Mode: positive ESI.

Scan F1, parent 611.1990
strong (>30%): 303.0857 [C16H15O6+] 304.0916
medium (5-30%): 85.0268 129.0564 153.0155 177.0521 286.0718 301.0675 [C16H13O6+] 302.0665 449.1383
Annotation: [M+H]+ of C28H34O15; a weak lead is Hesperidin, COc1ccc(C2CC(=O)c3c(O)cc(OC4OC(COC5OC(C)C(O)C(O)C5O)C(O)C(O)C4O)cc3O2)cc1O or something close to it. Likely class: Flavonoids. Retention time: 1.9 min.
Ranked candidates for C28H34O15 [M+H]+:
  Hesperidin, COc1ccc(C2CC(=O)c3c(O)cc(OC4OC(COC5OC(C)C(O)C(O)C5O)C(O)C(O)C4O)cc3O2)cc1O: 6%
  COc1cc(O)cc(C2CC(=O)c3c(O)cc(OC4OC(CO)C(O)C(O)C4OC4OC(C)C(O)C(O)C4O)cc3O2)c1: 4%
  Neohesperidin, COc1ccc(C2CC(=O)c3c(O)cc(OC4OC(CO)C(O)C(O)C4OC4OC(C)C(O)C(O)C4O)cc3O2)cc1O: 4%
  COc1ccc(C2CC(=O)c3c(O)cc(OC4OC(C)C(O)C(O)C4OC4OC(CO)C(O)C(O)C4O)cc3O2)cc1O: 3%
  something else: 83%

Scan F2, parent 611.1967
strong (>30%): 303.0871 [C16H15O6+]
medium (5-30%): 85.0277 [C4H5O2+] 129.0521 147.0631 177.0518 301.0684 [C16H13O6+] 304.0897 463.1221 [C22H23O11+] 465.1412 [C22H25O11+] 609.2501
Annotation: [M+H]+ of C28H34O15; a weak lead is Hesperidin, COc1ccc(C2CC(=O)c3c(O)cc(OC4OC(COC5OC(C)C(O)C(O)C5O)C(O)C(O)C4O)cc3O2)cc1O or something close to it. This scan alone may not settle the call. Retention time: 1.9 min.
Ranked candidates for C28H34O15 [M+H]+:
  Hesperidin, COc1ccc(C2CC(=O)c3c(O)cc(OC4OC(COC5OC(C)C(O)C(O)C5O)C(O)C(O)C4O)cc3O2)cc1O: 23%
  COc1cc(O)cc(C2CC(=O)c3c(O)cc(OC4OC(CO)C(O)C(O)C4OC4OC(C)C(O)C(O)C4O)cc3O2)c1: 6%
  Neohesperidin, COc1ccc(C2CC(=O)c3c(O)cc(OC4OC(CO)C(O)C(O)C4OC4OC(C)C(O)C(O)C4O)cc3O2)cc1O: 5%
  COc1ccc(C=CC(=O)c2c(O)cc(OC3OC(CO)C(O)C(O)C3OC3OC(C)C(O)C(O)C3O)cc2O)cc1O: 4%
  something else: 62%

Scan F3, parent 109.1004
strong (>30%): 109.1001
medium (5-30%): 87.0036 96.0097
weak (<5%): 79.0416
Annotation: Tentative composition C8H13+. This scan alone may not settle the call. Retention time: 2.0 min.

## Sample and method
Organism or sample type: Citrus sinensis
MS platform: maXis 4G
Strain: Valencia orange
Extract: ethanol
Material: leaf
Dataset: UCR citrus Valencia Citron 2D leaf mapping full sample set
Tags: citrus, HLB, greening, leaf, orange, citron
